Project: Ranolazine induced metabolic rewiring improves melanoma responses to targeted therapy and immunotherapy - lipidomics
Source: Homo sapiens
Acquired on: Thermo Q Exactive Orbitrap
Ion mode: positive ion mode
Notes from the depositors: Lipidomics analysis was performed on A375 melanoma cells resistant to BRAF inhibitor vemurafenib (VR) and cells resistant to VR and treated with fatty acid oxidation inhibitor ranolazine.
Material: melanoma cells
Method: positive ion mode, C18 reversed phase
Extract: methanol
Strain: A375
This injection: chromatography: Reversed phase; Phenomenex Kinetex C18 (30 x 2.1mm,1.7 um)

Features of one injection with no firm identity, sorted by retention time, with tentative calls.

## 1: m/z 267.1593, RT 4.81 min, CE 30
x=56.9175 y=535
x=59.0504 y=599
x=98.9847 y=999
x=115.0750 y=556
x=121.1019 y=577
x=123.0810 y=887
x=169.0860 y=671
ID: Ion formula probably C15H23O4+. This scan alone may not settle the call. The spectrum may be mixed.
Fragment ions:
59.0504 = C3H7O+
121.1019 = C9H13+ (C6H10O4 lost)
123.0810 = C8H11O+ (C7H12O3 lost)
169.0860 = C9H13O3+ (C6H10O lost)
Candidates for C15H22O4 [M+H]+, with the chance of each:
CC(=O)C=CC12OC1(C)C(OC(C)=O)CCC2(C)C (0.11)
[2-ethyl-3-oxo-2-[(E)-3-oxohex-4-enyl]cyclopentyl] acetate, CC=CC(=O)CCC1(CC)C(=O)CCC1OC(C)=O (0.03)
something else (0.86)

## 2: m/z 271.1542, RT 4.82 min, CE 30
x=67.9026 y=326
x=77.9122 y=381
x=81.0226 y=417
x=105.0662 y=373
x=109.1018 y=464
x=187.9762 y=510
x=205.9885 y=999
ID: Ion formula probably C14H23O5+. This ion alone may not settle the call. Much of the strong signal is not assigned to this ion. The spectrum may be mixed.

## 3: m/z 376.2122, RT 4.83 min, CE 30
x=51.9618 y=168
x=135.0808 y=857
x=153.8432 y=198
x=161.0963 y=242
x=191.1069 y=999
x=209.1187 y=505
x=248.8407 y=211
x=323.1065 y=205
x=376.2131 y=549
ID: [M+NH4]+ of C21H26O5, probably Bisphenol A (2,3-dihydroxypropyl) glycidyl ether, CC(C)(c1ccc(OCC(O)CO)cc1)c1ccc(OCC2CO2)cc1. Likely class: Benzene and substituted derivatives.
Fragment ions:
135.0808 = C9H11O+
161.0963 = C11H13O+
191.1069 = C12H15O2+ (piece *C(C)(C)c1ccc(OCC2CO2)cc1)
209.1187 = C12H17O3+ (piece *C(C)(C)c1ccc(OCC(O)CO)cc1)
376.2131 = C21H30NO5+ (precursor)
Candidates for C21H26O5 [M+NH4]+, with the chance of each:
Bisphenol A (2,3-dihydroxypropyl) glycidyl ether, CC(C)(c1ccc(OCC(O)CO)cc1)c1ccc(OCC2CO2)cc1 (0.86)
something else (0.14)

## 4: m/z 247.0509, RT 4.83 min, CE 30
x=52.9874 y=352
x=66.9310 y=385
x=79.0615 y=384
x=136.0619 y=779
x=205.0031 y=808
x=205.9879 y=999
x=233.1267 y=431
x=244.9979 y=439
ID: Reads as inorganic or metal-containing ion. This scan alone may not settle the call. The spectrum may be mixed.

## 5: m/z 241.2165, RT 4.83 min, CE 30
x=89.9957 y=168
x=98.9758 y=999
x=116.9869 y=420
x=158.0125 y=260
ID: Ion formula probably C15H29O2+. This scan alone may not settle the call. Much of the strong signal is not assigned to this ion. The spectrum may be mixed.

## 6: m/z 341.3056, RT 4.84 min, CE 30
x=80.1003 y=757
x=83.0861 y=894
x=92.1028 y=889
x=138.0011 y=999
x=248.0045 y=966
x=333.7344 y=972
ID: Ion formula C21H41O3+; adduct and structure open. This scan alone may not settle the call. Much of the strong signal is not assigned to this ion. The spectrum may be mixed.

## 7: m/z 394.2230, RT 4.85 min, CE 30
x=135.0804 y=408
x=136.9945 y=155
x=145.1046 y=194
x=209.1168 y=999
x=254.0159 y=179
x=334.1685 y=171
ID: Ion formula C21H32NO6+; adduct and structure open. This scan alone may not settle the call.

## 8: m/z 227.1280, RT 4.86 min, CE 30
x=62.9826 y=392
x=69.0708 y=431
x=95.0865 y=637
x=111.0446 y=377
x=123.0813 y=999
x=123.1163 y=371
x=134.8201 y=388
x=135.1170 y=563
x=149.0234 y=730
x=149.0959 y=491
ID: Ion formula probably C12H19O4+. The spectrum may be mixed.
Fragment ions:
69.0708 = C5H9+ (C7H10O4 lost)
95.0865 = C7H11+ (C5H8O4 lost)
111.0446 = C6H7O2+ (C6H12O2 lost)
123.0813 = C8H11O+ (C4H8O3 lost)
135.1170 = C10H15+ (C2H4O4 lost)

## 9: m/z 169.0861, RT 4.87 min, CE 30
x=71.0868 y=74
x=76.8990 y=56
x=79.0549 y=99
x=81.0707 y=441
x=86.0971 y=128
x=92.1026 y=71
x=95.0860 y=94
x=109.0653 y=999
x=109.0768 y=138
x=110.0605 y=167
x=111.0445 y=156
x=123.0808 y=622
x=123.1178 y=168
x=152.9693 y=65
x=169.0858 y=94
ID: Losses from the precursor: CH2O2 to 123.0808, C2H4O2 to 109.0653. Fragments with one fitting formula: 110.0605 C6H8NO+, 109.0768 C6H9N2+, 109.0653 C7H9O+, 95.0860 C7H11+, 81.0707 C6H9+, 79.0549 C6H7+. The spectrum may be mixed.

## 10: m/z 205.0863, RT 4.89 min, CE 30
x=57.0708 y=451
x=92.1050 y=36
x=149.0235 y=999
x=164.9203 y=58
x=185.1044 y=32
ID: Ion formula probably C12H13O3+. Likely class: Benzene and substituted derivatives.
Fragment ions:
57.0708 = C4H9+ (C8H4O3 lost)
149.0235 = C8H5O3+ (C4H8 lost)
Candidates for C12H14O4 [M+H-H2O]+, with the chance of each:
Diethyl phthalate, CCOC(=O)c1ccccc1C(=O)OCC (0.30)
Monobutyl phthalate, CCCCOC(=O)c1ccccc1C(=O)O (0.06)
something else (0.64)

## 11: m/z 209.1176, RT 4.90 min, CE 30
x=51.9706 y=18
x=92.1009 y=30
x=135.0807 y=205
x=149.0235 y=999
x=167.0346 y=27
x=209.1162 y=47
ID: Ion formula C12H17O3+; adduct and structure open. This scan alone may not settle the call. Much of the strong signal is not assigned to this ion. The spectrum may be mixed.

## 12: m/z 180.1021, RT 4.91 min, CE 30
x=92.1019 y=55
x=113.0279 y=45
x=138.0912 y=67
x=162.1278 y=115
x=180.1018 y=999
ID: Ion formula C10H14NO2+; adduct and structure open. This scan alone may not settle the call.

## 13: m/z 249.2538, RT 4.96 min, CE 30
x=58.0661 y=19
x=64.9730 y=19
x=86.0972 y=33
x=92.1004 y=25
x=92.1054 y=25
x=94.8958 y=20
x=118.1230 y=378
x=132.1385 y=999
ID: Fragments with one fitting formula: 132.1385 C7H18NO+, 118.1230 C6H16NO+.

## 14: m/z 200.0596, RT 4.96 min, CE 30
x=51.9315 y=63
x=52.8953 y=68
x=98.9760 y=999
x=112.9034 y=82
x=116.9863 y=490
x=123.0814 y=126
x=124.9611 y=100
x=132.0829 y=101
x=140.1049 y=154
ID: Likely calcium adduct ion: CaC7H14NO3+. This scan alone may not settle the call. The spectrum may be mixed.

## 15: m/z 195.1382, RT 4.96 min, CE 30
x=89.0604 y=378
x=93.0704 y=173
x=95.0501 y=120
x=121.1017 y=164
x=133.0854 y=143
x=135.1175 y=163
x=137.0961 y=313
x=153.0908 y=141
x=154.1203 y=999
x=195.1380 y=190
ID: Likely formula C12H18O2 ([M+H]+, ion C12H19O2+). The spectrum may be mixed.
Fragment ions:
93.0704 = C7H9+ (C5H10O2 lost)
95.0501 = C6H7O+ (C6H12O lost)
121.1017 = C9H13+ (C3H6O2 lost)
135.1175 = C10H15+ (C2H4O2 lost)
137.0961 = C9H13O+ (C3H6O lost)
195.1380 = C12H19O2+ (precursor)

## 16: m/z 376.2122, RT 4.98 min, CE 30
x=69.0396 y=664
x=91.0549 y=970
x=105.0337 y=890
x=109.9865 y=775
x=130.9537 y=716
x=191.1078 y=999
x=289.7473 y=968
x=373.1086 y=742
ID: Ion formula probably C21H30NO5+. The spectrum may be mixed.

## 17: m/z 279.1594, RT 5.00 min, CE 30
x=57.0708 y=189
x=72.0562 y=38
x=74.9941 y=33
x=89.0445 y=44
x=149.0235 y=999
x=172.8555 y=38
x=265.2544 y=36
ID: Tentatively Dibutyl phthalate, CCCCOC(=O)c1ccccc1C(=O)OCCCC or a related isomer (C16H22O4, [M+H]+).
Fragment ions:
57.0708 = C4H9+
149.0235 = C8H5O3+ (C8H18O lost)
Candidates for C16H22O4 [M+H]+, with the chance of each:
Dibutyl phthalate, CCCCOC(=O)c1ccccc1C(=O)OCCCC (0.53)
Diisobutyl phthalate, CC(C)COC(=O)c1ccccc1C(=O)OCC(C)C (0.15)
MEHP, CCCCC(CC)COC(=O)c1ccccc1C(=O)O (0.04)
something else (0.28)
